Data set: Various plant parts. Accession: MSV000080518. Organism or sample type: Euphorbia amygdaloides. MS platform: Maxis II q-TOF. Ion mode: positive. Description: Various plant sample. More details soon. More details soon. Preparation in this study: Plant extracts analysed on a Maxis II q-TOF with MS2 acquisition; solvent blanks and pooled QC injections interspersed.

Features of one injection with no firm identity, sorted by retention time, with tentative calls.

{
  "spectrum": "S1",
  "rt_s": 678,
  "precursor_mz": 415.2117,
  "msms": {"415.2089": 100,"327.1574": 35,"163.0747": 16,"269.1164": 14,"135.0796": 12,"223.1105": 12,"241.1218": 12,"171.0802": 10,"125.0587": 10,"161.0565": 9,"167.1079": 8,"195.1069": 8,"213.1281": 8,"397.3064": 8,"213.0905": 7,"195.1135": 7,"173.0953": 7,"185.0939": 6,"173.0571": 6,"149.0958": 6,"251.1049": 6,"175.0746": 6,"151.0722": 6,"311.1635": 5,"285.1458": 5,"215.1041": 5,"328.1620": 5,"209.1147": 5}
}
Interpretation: C24H31O6+; most likely C24H30O6 as [M+H]+. No structure assigned. Estimated probability 0.79.
Annotated peaks: m/z 125.0587 C7H9O2+; m/z 135.0796 C9H11O+; m/z 149.0958 C10H13O+; m/z 163.0747 C10H11O2+; m/z 171.0802 C12H11O+; m/z 173.0953 C12H13O+; m/z 175.0746 C11H11O2+; m/z 213.0905 C14H13O2+; m/z 223.1105 C16H15O+ loss of C8H16O5; m/z 241.1218 C16H17O2+ loss of C8H14O4; m/z 251.1049 C17H15O2+ loss of C7H16O4; m/z 269.1164 C17H17O3+ loss of C7H14O3; m/z 285.1458 C18H21O3+ loss of C6H10O3; m/z 311.1635 C20H23O3+ loss of C4H8O3; m/z 327.1574 C20H23O4+ loss of C4H8O2; m/z 415.2089 C24H31O6+ precursor

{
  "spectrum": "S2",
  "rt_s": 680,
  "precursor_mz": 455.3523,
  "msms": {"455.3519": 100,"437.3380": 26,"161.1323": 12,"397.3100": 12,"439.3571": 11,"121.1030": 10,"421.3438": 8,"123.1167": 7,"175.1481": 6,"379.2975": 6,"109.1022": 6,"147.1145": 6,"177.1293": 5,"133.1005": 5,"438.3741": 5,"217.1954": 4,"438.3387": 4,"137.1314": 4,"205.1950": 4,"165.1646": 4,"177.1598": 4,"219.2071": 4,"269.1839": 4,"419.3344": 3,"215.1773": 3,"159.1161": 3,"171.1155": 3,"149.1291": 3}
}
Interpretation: Ion formula C30H47O3+; adduct and structure open.

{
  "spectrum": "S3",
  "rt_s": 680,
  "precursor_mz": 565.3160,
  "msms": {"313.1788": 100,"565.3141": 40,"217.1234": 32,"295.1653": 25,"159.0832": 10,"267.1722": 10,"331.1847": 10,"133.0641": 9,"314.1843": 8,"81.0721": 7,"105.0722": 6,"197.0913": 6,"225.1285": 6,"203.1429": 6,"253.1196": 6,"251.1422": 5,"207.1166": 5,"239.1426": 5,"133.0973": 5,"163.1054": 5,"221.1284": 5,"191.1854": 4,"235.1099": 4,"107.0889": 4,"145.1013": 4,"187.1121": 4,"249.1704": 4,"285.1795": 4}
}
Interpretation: Ion formula probably C34H45O7+. Another ion of the same compound would help confirm this. Estimated probability 0.63.
Annotated peaks: m/z 133.0641 C9H9O+; m/z 145.1013 C11H13+; m/z 207.1166 C16H15+; m/z 235.1099 C17H15O+; m/z 239.1426 C17H19O+; m/z 251.1422 C18H19O+; m/z 267.1722 C19H23O+; m/z 313.1788 C20H25O3+; m/z 565.3141 C34H45O7+ precursor

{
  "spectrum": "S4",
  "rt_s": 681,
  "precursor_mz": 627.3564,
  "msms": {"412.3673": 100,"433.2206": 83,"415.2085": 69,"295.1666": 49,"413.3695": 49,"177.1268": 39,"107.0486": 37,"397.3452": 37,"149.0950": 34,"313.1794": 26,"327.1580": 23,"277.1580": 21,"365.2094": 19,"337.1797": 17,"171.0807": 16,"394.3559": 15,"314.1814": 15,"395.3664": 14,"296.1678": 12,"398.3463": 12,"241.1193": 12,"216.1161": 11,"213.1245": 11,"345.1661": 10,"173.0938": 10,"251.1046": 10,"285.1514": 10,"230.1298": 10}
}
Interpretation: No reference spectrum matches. Formula: undetermined. Small ions: 107.0486 C7H7O+.

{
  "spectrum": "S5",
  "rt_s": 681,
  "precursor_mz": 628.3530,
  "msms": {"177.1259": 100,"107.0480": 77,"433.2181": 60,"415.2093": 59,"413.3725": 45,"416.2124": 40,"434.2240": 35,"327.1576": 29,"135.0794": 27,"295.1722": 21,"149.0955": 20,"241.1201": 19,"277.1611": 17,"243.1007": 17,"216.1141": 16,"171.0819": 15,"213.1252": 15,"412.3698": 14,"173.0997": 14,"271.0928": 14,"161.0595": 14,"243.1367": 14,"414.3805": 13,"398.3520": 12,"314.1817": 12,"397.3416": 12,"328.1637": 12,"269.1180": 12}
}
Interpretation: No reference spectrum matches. Formula: undetermined. Small ions: 149.0955 C10H13O+.

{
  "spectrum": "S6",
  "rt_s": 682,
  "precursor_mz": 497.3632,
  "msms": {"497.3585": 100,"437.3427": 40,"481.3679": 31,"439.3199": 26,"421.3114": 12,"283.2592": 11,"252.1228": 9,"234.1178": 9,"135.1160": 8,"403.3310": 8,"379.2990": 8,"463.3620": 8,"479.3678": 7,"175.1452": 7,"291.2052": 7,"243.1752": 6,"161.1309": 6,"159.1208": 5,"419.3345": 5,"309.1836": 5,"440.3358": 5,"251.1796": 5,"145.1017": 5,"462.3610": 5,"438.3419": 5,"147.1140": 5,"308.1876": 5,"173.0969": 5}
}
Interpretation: Ion formula C32H49O4+; adduct and structure open. A better scan would help confirm this.

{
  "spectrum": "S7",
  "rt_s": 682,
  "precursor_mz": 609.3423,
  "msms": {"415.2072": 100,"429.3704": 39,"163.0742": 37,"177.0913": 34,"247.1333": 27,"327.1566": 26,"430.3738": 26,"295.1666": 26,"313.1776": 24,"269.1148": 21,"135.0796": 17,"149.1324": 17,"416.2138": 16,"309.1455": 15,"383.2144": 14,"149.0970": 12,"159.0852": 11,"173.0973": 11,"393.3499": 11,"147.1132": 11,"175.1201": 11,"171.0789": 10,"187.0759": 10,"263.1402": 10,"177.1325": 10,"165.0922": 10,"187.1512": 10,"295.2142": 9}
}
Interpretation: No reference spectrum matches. Formula: undetermined. Small ions: 149.1324 C11H17+, 135.0796 C9H11O+.

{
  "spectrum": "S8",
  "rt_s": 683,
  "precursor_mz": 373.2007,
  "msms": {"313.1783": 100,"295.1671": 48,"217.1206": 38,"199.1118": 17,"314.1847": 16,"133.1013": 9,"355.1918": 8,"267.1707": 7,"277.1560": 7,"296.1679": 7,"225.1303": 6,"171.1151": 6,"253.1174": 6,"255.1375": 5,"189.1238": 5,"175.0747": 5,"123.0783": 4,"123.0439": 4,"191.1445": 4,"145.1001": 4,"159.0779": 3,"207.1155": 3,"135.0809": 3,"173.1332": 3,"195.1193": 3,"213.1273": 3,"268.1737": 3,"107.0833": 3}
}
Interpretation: C22H29O5+; most likely C22H28O5 as [M+H]+. No structure assigned. Estimated probability 0.82.
Annotated peaks: m/z 123.0439 C7H7O2+; m/z 171.1151 C13H15+; m/z 175.0747 C11H11O2+ loss of C11H18O3; m/z 217.1206 C14H17O2+ loss of C8H12O3; m/z 255.1375 C17H19O2+ loss of C5H10O3; m/z 277.1560 C20H21O+ loss of C2H8O4; m/z 295.1671 C20H23O2+ loss of C2H6O3; m/z 313.1783 C20H25O3+ loss of C2H4O2

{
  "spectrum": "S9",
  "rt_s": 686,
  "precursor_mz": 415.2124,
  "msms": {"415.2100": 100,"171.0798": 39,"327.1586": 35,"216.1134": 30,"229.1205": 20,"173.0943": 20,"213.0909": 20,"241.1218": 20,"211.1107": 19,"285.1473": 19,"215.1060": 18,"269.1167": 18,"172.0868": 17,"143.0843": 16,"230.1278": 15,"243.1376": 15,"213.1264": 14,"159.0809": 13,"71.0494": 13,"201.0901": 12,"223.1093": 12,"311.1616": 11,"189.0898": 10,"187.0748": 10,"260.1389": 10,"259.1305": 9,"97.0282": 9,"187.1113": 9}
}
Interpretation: Ion formula probably C24H31O6+. Estimated probability 0.72.
Annotated peaks: m/z 71.0494 C4H7O+; m/z 97.0282 C5H5O2+; m/z 143.0843 C11H11+; m/z 171.0798 C12H11O+; m/z 172.0868 C12H12O+•; m/z 173.0943 C12H13O+; m/z 187.0748 C12H11O2+; m/z 187.1113 C13H15O+; m/z 189.0898 C12H13O2+; m/z 201.0901 C13H13O2+; m/z 211.1107 C15H15O+; m/z 213.1264 C15H17O+; m/z 215.1060 C14H15O2+; m/z 216.1134 C14H16O2+•; m/z 229.1205 C15H17O2+ loss of C9H14O4; m/z 230.1278 C15H18O2+•; m/z 241.1218 C16H17O2+ loss of C8H14O4; m/z 243.1376 C16H19O2+ loss of C8H12O4; m/z 259.1305 C16H19O3+ loss of C8H12O3; m/z 260.1389 C16H20O3+•; m/z 269.1167 C17H17O3+ loss of C7H14O3; m/z 285.1473 C18H21O3+ loss of C6H10O3; m/z 311.1616 C20H23O3+ loss of C4H8O3; m/z 327.1586 C20H23O4+ loss of C4H8O2; m/z 415.2100 C24H31O6+ precursor

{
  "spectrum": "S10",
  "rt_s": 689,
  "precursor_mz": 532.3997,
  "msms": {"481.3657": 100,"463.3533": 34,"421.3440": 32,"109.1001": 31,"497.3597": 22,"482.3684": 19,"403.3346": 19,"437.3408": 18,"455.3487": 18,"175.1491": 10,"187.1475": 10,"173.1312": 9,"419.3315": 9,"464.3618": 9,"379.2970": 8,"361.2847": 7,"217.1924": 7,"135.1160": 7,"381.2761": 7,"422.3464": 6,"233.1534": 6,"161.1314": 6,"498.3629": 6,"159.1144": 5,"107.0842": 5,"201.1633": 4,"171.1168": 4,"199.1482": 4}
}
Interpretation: C32H54NO5+; most likely C32H50O5 as [M+NH4]+. No structure assigned.

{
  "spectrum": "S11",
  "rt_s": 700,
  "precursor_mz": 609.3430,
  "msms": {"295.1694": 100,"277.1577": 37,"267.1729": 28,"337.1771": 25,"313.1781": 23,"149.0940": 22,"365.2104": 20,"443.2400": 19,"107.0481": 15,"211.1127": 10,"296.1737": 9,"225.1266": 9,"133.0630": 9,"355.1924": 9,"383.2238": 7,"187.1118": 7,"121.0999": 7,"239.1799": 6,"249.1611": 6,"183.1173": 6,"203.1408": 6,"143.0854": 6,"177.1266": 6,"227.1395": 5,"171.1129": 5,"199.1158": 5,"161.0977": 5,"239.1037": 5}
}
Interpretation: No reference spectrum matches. Formula: undetermined. Small ions: 143.0854 C11H11+.

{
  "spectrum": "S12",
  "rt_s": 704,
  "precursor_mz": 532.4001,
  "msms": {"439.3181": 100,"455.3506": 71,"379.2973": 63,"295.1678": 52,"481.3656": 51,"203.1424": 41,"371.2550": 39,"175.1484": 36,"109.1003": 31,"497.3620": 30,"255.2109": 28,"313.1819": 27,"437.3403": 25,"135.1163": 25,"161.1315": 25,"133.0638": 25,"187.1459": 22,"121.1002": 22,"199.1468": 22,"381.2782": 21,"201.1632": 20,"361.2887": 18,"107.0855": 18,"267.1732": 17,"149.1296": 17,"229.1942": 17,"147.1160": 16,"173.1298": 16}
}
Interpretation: C32H54NO5+; most likely C32H50O5 as [M+NH4]+. No structure assigned. Estimated probability 0.87.
Annotated peaks: m/z 107.0855 C8H11+; m/z 109.1003 C8H13+; m/z 133.0638 C9H9O+; m/z 135.1163 C10H15+; m/z 147.1160 C11H15+; m/z 199.1468 C15H19+; m/z 201.1632 C15H21+; m/z 203.1424 C14H19O+; m/z 229.1942 C17H25+; m/z 267.1732 C19H23O+; m/z 371.2550 C24H35O3+ loss of C8H19NO2; m/z 437.3403 C30H45O2+ loss of C2H9NO3; m/z 439.3181 C29H43O3+ loss of C3H11NO2; m/z 455.3506 C30H47O3+ loss of C2H7NO2; m/z 497.3620 C32H49O4+ loss of H2O + NH3

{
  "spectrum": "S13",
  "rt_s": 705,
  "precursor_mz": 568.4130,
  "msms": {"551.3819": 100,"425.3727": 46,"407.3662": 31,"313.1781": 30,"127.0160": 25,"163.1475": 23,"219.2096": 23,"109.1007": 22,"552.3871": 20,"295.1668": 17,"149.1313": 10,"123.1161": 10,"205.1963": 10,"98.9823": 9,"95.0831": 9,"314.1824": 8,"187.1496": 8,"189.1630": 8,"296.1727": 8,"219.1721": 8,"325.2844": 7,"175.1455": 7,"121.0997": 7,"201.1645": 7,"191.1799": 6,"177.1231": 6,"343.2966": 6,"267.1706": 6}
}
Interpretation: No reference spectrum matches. Formula: undetermined. Small ions: 163.1475 C12H19+, 149.1313 C11H17+, 123.1161 C9H15+, 109.1007 C8H13+.

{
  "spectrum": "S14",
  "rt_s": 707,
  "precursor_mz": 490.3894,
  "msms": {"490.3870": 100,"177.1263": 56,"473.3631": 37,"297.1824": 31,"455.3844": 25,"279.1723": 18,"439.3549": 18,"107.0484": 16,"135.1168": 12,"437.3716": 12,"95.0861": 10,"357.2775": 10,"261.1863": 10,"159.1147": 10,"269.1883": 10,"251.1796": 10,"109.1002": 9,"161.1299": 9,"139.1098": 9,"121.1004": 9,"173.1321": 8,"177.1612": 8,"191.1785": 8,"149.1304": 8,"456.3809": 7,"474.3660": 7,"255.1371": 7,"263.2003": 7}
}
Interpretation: Ion formula probably C30H52NO4+.

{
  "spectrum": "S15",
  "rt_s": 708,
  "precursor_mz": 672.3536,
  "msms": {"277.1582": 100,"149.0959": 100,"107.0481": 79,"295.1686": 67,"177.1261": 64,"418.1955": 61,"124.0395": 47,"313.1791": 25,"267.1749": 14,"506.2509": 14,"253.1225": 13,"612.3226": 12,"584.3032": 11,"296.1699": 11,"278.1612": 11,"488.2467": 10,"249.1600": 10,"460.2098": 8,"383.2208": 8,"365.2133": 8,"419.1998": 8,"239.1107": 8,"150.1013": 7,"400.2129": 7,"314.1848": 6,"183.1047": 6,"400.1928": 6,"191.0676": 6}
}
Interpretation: Ion formula C40H50NO8+; adduct and structure open. A better scan would help confirm this. Estimated probability 0.92.
Annotated peaks: m/z 107.0481 C7H7O+; m/z 149.0959 C10H13O+; m/z 177.1261 C12H17O+; m/z 239.1107 C9H19O7+; m/z 277.1582 C20H21O+; m/z 295.1686 C20H23O2+; m/z 313.1791 C20H25O3+; m/z 365.2133 C17H33O8+; m/z 383.2208 C24H31O4+; m/z 400.1928 C19H30NO8+; m/z 418.1955 C23H30O7+•; m/z 460.2098 C28H30NO5+; m/z 506.2509 C30H36NO6+ loss of C10H14O2
